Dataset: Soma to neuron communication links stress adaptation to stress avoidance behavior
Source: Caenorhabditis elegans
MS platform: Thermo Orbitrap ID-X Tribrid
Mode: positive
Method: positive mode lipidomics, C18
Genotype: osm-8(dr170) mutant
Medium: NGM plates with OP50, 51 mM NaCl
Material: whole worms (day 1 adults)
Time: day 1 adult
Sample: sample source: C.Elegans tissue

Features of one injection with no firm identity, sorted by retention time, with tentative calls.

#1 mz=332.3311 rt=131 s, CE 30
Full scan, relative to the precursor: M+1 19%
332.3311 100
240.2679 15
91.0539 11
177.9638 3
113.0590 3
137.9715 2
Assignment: [M]+ of C23H42N; a weak lead is Benzyl-dimethyl-tetradecylammonium, CCCCCCCCCCCCCC[N+](C)(C)Cc1ccccc1 or something close to it. Likely class: Benzene and substituted derivatives.
Fragment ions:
- 332.3311 precursor
- 240.2679 C16H34N+ (loss of C7H8)
- 91.0539 C7H7+
Chance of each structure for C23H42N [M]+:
- Benzyl-dimethyl-tetradecylammonium, CCCCCCCCCCCCCC[N+](C)(C)Cc1ccccc1, p=0.32
- not listed, p=0.68

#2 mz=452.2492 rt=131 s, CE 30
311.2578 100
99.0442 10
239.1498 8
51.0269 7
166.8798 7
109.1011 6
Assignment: Tentative formulas, best first: C20H38NO10+, score 0.53. The first would be C20H34O10 as [M+NH4]+. Assuming C20H38NO10+: main product ions: 311.2578 C19H35O3+, 109.1011 C8H13+, 99.0442 C5H7O2+. The spectrum may be mixed.

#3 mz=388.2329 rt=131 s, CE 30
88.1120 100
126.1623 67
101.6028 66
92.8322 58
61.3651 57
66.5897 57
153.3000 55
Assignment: Best ion formula, uncertain: C19H34NO7+. Another ion of the same compound would help confirm this. Much of the strong signal is not assigned to this ion. The spectrum may be mixed.

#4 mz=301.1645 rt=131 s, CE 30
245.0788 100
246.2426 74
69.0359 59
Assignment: Best ion formula, uncertain: C15H25O6+. A better scan would help confirm this. The spectrum may be mixed.

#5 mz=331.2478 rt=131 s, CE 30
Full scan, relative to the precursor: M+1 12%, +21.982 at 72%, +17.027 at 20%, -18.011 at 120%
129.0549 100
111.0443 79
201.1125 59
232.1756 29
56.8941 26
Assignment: Best ion formula, uncertain: C18H35O5+.
Fragment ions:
- 201.1125 C10H17O4+
- 129.0549 C6H9O3+
- 111.0443 C6H7O2+

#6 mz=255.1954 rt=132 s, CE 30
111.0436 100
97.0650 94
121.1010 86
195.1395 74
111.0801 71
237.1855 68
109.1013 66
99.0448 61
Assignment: Likely formula C15H26O3 ([M+H]+, ion C15H27O3+). The spectrum may be mixed.
Fragment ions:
- 237.1855 C15H25O2+ (loss of H2O)
- 121.1010 C9H13+
- 111.0801 C7H11O+
- 111.0436 C6H7O2+
- 109.1013 C8H13+
- 99.0448 C5H7O2+
- 97.0650 C6H9O+

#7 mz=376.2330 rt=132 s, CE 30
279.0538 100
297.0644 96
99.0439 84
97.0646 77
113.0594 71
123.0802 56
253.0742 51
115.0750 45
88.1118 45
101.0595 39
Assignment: Best ion formula, uncertain: C18H34NO7+. A better scan would help confirm this. The spectrum may be mixed.
Fragment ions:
- 123.0802 C8H11O+
- 115.0750 C6H11O2+
- 113.0594 C6H9O2+
- 101.0595 C5H9O2+
- 99.0439 C5H7O2+
- 97.0646 C6H9O+
- 88.1118 C5H14N+

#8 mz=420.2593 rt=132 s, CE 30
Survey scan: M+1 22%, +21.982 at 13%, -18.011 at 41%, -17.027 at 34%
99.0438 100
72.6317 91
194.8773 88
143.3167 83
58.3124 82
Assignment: Best ion formula, uncertain: C20H38NO8+. A better scan would help confirm this. Much of the strong signal is not assigned to this ion.

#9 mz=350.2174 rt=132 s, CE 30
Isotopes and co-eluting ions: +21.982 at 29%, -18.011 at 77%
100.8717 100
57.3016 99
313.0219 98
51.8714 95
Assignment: The ion is C16H32NO7+. A better scan would help confirm this. Much of the strong signal is not assigned to this ion.

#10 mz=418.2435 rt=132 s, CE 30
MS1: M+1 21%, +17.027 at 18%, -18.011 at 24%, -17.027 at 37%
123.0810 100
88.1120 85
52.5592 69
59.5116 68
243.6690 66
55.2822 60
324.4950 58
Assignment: Best ion formula, uncertain: C20H36NO8+. A better scan would help confirm this. Much of the strong signal is not assigned to this ion.

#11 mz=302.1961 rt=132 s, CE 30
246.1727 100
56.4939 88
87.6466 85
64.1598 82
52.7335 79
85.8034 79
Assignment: The ion is C15H28NO5+. A better scan would help confirm this. The spectrum may be mixed.

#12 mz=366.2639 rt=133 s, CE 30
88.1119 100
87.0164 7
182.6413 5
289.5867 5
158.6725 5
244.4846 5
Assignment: Best ion formula, uncertain: C21H36NO4+. A better scan would help confirm this. The spectrum may be mixed.
Fragment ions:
- 88.1119 C5H14N+

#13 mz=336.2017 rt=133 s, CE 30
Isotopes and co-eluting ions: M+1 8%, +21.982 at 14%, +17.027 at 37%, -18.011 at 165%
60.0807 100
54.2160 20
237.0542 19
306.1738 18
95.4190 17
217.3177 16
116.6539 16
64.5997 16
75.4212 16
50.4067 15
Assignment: The ion is C15H30NO7+. A better scan would help confirm this. Much of the strong signal is not assigned to this ion.

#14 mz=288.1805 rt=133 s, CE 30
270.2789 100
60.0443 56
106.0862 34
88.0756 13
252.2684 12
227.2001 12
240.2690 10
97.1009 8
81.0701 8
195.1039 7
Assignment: Best ion formula, uncertain: C14H26NO5+. A better scan would help confirm this. The spectrum may be mixed.

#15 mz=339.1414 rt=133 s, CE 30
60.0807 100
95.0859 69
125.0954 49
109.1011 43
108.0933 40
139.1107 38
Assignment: Likely formula C15H24O7 ([M+Na]+, ion C15H24NaO7+). Another ion of the same compound would help confirm this. The spectrum may be mixed.
Fragment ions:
- 139.1107 C9H15O+
- 125.0954 C8H13O+
- 109.1011 C8H13+
- 95.0859 C7H11+

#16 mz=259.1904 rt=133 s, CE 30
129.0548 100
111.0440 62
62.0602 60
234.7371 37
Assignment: [M+H]+ of C14H26O4; a weak lead is dibutyladipate, CCCCOC(=O)CCCCC(=O)OCCCC or something close to it. The spectrum may be mixed.
Fragment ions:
- 129.0548 C6H9O3+
- 111.0440 C6H7O2+
Chance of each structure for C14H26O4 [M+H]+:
- dibutyladipate, CCCCOC(=O)CCCCC(=O)OCCCC, p=0.32
- Diisobutyl adipate, CC(C)COC(=O)CCCCC(=O)OCC(C)C, p=0.07
- not listed, p=0.61

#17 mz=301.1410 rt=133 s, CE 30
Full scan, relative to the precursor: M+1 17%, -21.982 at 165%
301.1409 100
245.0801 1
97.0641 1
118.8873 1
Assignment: The ion is C16H22NaO4+. A better scan would help confirm this.

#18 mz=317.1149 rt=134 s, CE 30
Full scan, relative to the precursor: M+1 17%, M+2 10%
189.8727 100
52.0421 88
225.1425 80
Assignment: The ion is C16H22KO4+. Another ion of the same compound would help confirm this. Much of the strong signal is not assigned to this ion.

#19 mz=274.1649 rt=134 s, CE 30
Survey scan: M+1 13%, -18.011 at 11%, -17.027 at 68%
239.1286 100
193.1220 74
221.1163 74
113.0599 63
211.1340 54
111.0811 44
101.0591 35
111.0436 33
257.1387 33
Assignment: Likely formula C13H20O5 ([M+NH4]+, ion C13H24NO5+).
Fragment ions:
- 257.1387 C13H21O5+ (loss of NH3)
- 221.1163 C13H17O3+ (loss of 2 H2O + NH3)
- 193.1220 C12H17O2+ (loss of CH7NO3)
- 113.0599 C6H9O2+
- 111.0811 C7H11O+
- 111.0436 C6H7O2+
- 101.0591 C5H9O2+
Chance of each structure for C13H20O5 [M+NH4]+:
- CC1CC(C)(C2OC(=O)C(C)C(O)C2C)OC1=O, p=0.20
- CC(=O)C1(C)CC2(O)CC(C)(C(C)=O)OC2(C)O1, p=0.08
- not listed, p=0.72

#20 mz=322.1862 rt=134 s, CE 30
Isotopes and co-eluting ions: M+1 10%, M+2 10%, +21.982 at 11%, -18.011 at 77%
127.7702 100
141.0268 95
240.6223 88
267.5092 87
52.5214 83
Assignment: Best ion formula, uncertain: C14H28NO7+. Another ion of the same compound would help confirm this. Much of the strong signal is not assigned to this ion.

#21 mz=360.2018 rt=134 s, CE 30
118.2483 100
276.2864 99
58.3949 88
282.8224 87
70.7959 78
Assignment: Best ion formula, uncertain: C17H30NO7+. A better scan would help confirm this. Much of the strong signal is not assigned to this ion. The spectrum may be mixed.

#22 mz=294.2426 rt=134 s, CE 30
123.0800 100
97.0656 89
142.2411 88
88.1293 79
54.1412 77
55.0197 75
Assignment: Best ion formula, uncertain: C18H32NO2+. Much of the strong signal is not assigned to this ion. The spectrum may be mixed.

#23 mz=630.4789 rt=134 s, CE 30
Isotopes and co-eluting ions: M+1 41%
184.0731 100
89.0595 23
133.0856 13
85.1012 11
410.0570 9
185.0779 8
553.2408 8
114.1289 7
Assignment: Low-mass fragments fit 133.0856 C6H13O3+, 89.0595 C4H9O2+, 85.1012 C6H13+. Possible markers: 89.0595 (polyethylene glycol unit).

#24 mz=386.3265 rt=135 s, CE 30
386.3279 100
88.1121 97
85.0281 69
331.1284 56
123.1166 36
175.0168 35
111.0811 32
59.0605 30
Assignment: The ion is C22H44NO4+. Likely class: Fatty Acyls. A better scan would help confirm this. The spectrum may be mixed.
Fragment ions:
- 386.3279 precursor
- 123.1166 C9H15+
- 111.0811 C7H11O+
- 88.1121 C5H14N+
- 85.0281 C4H5O2+

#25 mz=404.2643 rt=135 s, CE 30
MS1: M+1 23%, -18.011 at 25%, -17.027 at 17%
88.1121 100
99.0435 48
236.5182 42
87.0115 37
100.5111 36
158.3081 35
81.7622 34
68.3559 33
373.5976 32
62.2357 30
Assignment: Best ion formula, uncertain: C20H38NO7+. A better scan would help confirm this. Much of the strong signal is not assigned to this ion.

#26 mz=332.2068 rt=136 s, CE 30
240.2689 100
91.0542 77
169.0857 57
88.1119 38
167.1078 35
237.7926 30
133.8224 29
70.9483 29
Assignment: Best ion formula, uncertain: C16H30NO6+. A better scan would help confirm this. The spectrum may be mixed.

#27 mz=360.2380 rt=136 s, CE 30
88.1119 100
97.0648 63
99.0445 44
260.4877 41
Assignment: The ion is C18H34NO6+. The spectrum may be mixed.
Fragment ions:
- 99.0445 C5H7O2+
- 97.0648 C6H9O+
- 88.1119 C5H14N+

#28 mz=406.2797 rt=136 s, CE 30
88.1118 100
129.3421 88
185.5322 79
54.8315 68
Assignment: Best ion formula, uncertain: C20H40NO7+. A better scan would help confirm this. Much of the strong signal is not assigned to this ion. The spectrum may be mixed.

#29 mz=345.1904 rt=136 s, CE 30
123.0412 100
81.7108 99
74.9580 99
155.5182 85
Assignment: Best ion formula, uncertain: C17H29O7+. Another ion of the same compound would help confirm this. Much of the strong signal is not assigned to this ion. The spectrum may be mixed.

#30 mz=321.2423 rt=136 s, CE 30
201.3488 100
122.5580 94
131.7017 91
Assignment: The ion is C20H33O3+. A better scan would help confirm this. Much of the strong signal is not assigned to this ion. The spectrum may be mixed.

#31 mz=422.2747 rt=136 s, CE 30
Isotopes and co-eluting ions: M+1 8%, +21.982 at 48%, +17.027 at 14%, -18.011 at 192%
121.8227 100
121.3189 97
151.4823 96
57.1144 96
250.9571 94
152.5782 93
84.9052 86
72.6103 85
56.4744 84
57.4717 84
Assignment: Best ion formula, uncertain: C20H40NO8+. Another ion of the same compound would help confirm this. Much of the strong signal is not assigned to this ion.

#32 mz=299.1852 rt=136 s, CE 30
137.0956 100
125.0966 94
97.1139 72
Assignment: Best ion formula, uncertain: C16H27O5+. The spectrum may be mixed.
Fragment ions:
- 137.0956 C9H13O+
- 125.0966 C8H13O+
Chance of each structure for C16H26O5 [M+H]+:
- COC1OC(OC(C)=O)C23OCCC2C(C)CCC3C1C, p=0.09
- CCOC(=O)CCC1CCCC(CCC(=O)OCC)C1=O, p=0.03
- not listed, p=0.88

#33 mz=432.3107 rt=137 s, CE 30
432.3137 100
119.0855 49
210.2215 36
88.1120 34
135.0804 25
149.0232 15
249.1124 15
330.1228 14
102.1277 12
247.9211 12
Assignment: Tentative formulas, best first: C26H42NO4+, score 0.86. Assuming C26H42NO4+: fragments: 249.1124 C14H17O4+, 210.2215 C14H28N+, 149.0232 C8H5O3+, 135.0804 C9H11O+, 119.0855 C9H11+, 102.1277 C6H16N+, 88.1120 C5H14N+. The spectrum may be mixed.

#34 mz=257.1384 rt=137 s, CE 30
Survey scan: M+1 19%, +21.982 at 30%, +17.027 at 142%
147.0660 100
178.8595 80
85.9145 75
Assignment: Best ion formula, uncertain: C13H21O5+. Another ion of the same compound would help confirm this.
